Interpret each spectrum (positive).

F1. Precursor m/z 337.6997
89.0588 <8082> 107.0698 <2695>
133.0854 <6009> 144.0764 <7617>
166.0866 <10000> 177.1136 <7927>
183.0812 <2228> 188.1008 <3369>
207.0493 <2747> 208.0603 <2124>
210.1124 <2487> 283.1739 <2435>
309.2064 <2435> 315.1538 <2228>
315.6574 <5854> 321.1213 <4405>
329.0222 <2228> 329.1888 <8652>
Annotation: Low-mass fragments fit 107.0698 C4H11O3+, 89.0588 C4H9O2+. Often a marker: 89.0588 (polyethylene glycol unit); isomers are possible. Formula: undetermined. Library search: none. Retention 190 s.

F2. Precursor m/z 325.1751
83.0847 <1412>[C6H11+] 89.0582 <1440>
122.0610 <338> 124.0750 <319>
126.0883 <1790> 133.0833 <1141>
136.0743 <2244> 154.8854 <493>
155.0985 <309> 161.0799 <319>
164.0695 <9653>[C9H10NO2+] 165.0714 <919>
177.1127 <503>[C8H17O4+] 182.0804 <10000>[C9H12NO3+]
183.0826 <880> 199.1281 <387>
203.1146 <319> 214.0448 <319>
Annotation: Ion formula probably C16H25N2O5+. Another ion of the same compound would help confirm this. (p = 0.52). Retention 190 s.

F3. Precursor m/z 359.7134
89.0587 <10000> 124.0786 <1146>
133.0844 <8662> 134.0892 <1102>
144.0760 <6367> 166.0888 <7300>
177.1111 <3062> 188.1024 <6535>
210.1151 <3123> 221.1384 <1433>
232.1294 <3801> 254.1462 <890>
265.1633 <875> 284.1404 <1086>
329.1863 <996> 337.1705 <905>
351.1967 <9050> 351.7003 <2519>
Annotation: Low-mass fragments fit 144.0760 C5H10N3O2+, 89.0587 C4H9O2+. Often a marker: 89.0587 (polyethylene glycol unit); isomers are possible. Formula: undetermined. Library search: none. Retention 193 s.

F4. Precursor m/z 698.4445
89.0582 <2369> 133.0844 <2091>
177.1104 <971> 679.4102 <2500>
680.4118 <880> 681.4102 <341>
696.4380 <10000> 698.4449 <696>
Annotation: [M+NH4]+ of C30H62O16, probably HO-PEG15-OH, OCCOCCOCCOCCOCCOCCOCCOCCOCCOCCOCCOCCOCCOCCOCCO. What was isolated is the M+2 isotope of that ion. (p = 0.71). Retention 193 s.

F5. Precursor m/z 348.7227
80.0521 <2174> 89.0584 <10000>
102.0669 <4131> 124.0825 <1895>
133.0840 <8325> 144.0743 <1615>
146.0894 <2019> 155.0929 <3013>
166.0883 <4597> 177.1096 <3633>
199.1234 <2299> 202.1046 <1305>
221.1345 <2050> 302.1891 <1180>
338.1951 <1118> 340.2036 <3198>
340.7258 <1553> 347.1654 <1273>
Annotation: Formula: undetermined. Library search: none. Retention 194 s.

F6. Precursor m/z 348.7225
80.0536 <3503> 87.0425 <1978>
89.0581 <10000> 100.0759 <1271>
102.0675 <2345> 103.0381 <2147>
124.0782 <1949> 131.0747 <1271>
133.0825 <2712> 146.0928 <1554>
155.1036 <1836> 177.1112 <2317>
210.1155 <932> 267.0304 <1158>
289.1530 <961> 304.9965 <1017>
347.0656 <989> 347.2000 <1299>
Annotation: Low-mass fragments fit 103.0381 C4H7O3+, 100.0759 C5H10NO+. Formula: undetermined. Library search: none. Retention 195 s.

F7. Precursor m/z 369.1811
80.0486 <969>[C5H6N+] 89.0594 <3738>
102.0688 <1509> 124.0807 <901>
126.0905 <1036>[C7H12NO+] 133.0864 <6260>
153.0610 <789> 177.1087 <3267>
186.1147 <833>[C12H14N2+•] 190.1127 <969>
199.1222 <1802>[C13H15N2+] 243.1509 <1396>
246.9223 <1126> 265.1652 <969>
283.1702 <789>[C19H23O2+ loss of C2H2N2O2] 353.0393 <811>
366.6918 <811> 369.1798 <10000>[C21H25N2O4+ precursor]
Annotation: Ion formula probably C21H25N2O4+. (p = 0.60). Retention 196 s.

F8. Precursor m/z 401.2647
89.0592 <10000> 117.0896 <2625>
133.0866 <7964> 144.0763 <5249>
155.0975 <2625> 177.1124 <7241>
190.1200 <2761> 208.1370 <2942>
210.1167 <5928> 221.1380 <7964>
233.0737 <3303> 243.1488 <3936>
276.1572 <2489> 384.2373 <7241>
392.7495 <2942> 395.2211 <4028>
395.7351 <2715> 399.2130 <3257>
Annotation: Ion formula probably C20H37N2O6+. This scan alone may not settle the call. Retention 199 s.

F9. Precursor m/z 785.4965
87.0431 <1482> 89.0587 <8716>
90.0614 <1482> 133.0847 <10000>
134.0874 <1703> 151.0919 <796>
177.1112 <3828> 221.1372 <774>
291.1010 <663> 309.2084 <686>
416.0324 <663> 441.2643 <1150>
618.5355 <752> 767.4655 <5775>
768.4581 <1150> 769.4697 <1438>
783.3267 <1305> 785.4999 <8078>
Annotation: Low-mass fragments fit 89.0587 C4H9O2+, 87.0431 C4H7O2+. Often a marker: 89.0587 (polyethylene glycol unit); isomers are possible. Formula: undetermined. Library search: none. Retention 200 s.

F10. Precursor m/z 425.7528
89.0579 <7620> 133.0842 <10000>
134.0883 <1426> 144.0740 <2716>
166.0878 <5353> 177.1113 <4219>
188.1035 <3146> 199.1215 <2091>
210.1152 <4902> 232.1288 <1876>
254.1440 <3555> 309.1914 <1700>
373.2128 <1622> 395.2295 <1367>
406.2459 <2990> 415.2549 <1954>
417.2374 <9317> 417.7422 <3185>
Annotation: Formula: undetermined. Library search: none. Retention 204 s.

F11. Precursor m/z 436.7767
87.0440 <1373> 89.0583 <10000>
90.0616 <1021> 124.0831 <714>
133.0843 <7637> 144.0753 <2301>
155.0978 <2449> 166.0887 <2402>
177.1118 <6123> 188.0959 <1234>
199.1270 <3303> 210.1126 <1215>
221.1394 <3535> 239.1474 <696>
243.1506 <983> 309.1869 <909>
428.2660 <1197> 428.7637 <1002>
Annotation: Low-mass fragments fit 87.0440 C4H7O2+. Formula: undetermined. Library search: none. Retention 207 s.

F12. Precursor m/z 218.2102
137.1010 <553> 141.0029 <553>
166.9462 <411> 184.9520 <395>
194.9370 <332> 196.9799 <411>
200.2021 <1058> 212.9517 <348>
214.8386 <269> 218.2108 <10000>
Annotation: Ion formula probably C12H28NO2+. This scan alone may not settle the call. Retention 208 s.

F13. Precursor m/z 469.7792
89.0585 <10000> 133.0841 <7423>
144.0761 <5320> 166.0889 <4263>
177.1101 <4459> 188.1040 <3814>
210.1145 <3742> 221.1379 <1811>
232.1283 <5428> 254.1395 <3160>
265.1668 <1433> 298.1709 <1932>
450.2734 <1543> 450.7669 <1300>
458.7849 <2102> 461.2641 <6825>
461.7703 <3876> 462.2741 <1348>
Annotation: Low-mass fragments fit 144.0761 C5H10N3O2+, 89.0585 C4H9O2+. Often a marker: 89.0585 (polyethylene glycol unit); isomers are possible. Formula: undetermined. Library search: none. Retention 209 s.

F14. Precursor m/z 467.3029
80.0524 <2225> 89.0587 <10000>
102.0689 <1538> 103.0405 <1786>
133.0855 <9092> 147.0640 <1951>[C6H11O4+]
177.1116 <5825> 188.1042 <1978>
210.1163 <3325> 221.1369 <3242>
232.1290 <4917> 243.1493 <1456>
276.1593 <1538> 353.2127 <1428>
450.2736 <2142> 461.2676 <5659>
461.7736 <2720> 465.2466 <1318>
Annotation: Ion formula probably C26H43O7+. This scan alone may not settle the call. (p = 0.71). Retention 210 s.

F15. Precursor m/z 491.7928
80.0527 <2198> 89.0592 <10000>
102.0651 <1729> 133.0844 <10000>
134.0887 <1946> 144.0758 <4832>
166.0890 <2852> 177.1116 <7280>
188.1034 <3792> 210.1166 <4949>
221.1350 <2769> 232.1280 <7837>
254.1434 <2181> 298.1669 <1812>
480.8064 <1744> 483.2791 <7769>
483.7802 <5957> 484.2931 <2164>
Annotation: Low-mass fragments fit 144.0758 C5H10N3O2+, 102.0651 C3H8N3O+, 89.0592 C4H9O2+. Often a marker: 89.0592 (polyethylene glycol unit); isomers are possible. Formula: undetermined. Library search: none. Retention 210 s.

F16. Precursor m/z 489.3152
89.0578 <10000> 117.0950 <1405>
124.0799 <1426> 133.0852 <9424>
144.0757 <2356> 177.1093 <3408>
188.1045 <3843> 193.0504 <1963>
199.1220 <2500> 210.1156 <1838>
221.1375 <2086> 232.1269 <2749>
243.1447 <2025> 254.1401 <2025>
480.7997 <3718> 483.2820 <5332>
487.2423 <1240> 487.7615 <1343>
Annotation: Low-mass fragments fit 144.0757 C5H10N3O2+. Formula: undetermined. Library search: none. Retention 212 s.

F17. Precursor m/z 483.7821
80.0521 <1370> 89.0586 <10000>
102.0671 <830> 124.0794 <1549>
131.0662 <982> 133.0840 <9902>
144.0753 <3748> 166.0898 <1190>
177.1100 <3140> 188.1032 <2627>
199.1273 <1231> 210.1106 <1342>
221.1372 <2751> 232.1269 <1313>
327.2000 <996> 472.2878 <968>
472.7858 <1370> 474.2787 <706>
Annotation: Low-mass fragments fit 89.0586 C4H9O2+. Often a marker: 89.0586 (polyethylene glycol unit); isomers are possible. Formula: undetermined. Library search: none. Retention 212 s.

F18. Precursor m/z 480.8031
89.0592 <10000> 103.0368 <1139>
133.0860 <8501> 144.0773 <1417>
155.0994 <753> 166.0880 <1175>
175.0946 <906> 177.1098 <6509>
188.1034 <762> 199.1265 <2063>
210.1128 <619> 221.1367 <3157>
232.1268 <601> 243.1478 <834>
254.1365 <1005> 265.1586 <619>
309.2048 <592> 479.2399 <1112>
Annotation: Low-mass fragments fit 133.0860 C6H13O3+, 89.0592 C4H9O2+. Often a marker: 133.0860 (polyethylene glycol unit), 89.0592 (polyethylene glycol unit); isomers are possible. Formula: undetermined. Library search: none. Retention 212 s.

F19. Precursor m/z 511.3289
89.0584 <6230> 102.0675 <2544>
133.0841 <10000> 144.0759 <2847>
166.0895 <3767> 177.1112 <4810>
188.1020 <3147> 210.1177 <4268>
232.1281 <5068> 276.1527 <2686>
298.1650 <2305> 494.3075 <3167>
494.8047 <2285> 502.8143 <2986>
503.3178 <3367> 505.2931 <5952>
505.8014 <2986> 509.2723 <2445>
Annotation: Ion formula probably C28H47O8+. This scan alone may not settle the call. Much of the strong signal is not assigned to this ion. Retention 213 s.

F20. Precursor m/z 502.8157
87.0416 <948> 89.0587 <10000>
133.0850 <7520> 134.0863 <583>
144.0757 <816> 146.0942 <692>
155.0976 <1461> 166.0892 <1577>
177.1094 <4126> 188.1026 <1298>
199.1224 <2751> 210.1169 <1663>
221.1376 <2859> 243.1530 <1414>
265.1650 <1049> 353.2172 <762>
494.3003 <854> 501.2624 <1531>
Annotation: Low-mass fragments fit 144.0757 C5H10N3O2+, 89.0587 C4H9O2+. Often a marker: 89.0587 (polyethylene glycol unit); isomers are possible. Formula: undetermined. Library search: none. Retention 214 s.

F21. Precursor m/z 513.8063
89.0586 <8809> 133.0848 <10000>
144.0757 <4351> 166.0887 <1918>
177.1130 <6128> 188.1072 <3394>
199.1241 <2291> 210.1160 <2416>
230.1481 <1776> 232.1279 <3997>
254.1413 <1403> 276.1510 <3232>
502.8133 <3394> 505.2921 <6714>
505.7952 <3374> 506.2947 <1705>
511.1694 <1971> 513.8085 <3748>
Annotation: Low-mass fragments fit 144.0757 C5H10N3O2+, 89.0586 C4H9O2+. Often a marker: 89.0586 (polyethylene glycol unit); isomers are possible. Formula: undetermined. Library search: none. Retention 214 s.

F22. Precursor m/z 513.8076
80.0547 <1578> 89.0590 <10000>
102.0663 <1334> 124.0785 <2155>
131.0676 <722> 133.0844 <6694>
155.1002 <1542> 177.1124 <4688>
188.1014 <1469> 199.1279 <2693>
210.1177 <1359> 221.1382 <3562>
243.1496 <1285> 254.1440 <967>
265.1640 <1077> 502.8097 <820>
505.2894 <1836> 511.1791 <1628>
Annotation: Low-mass fragments fit 89.0590 C4H9O2+. Often a marker: 89.0590 (polyethylene glycol unit); isomers are possible. Formula: undetermined. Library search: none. Retention 215 s.

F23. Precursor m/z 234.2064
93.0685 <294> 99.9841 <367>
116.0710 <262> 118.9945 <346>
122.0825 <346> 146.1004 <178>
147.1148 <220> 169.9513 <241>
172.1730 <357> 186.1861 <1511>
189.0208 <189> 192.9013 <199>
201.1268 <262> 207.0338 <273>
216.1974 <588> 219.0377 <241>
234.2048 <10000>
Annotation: The ion is C12H28NO3+. This scan alone may not settle the call. Retention 217 s.

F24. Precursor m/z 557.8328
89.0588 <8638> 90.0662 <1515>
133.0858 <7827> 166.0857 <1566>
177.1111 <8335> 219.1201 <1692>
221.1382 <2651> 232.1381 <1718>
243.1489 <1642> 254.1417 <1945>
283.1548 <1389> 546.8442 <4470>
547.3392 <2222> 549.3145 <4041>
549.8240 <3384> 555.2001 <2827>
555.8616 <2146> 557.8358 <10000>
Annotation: Low-mass fragments fit 89.0588 C4H9O2+. Often a marker: 89.0588 (polyethylene glycol unit); isomers are possible. Formula: undetermined. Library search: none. Retention 219 s.

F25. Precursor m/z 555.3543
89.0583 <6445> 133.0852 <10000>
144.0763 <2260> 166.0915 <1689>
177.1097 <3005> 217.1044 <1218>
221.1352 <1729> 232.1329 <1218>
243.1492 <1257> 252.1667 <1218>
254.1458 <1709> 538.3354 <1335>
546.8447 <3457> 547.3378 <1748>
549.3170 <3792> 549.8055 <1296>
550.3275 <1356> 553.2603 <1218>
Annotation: Ion formula probably C30H51O9+. This scan alone may not settle the call. Much of the strong signal is not assigned to this ion. Retention 219 s.

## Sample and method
Organism: Homo sapiens
Acquired on: maXis
Study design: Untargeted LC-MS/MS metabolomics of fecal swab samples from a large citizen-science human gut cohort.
Clinical group: unhealthy (not otherwise specified)
Extract: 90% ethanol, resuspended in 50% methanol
Material: feces
Dataset: AmericanGut3K dataset
Keywords: Fecal
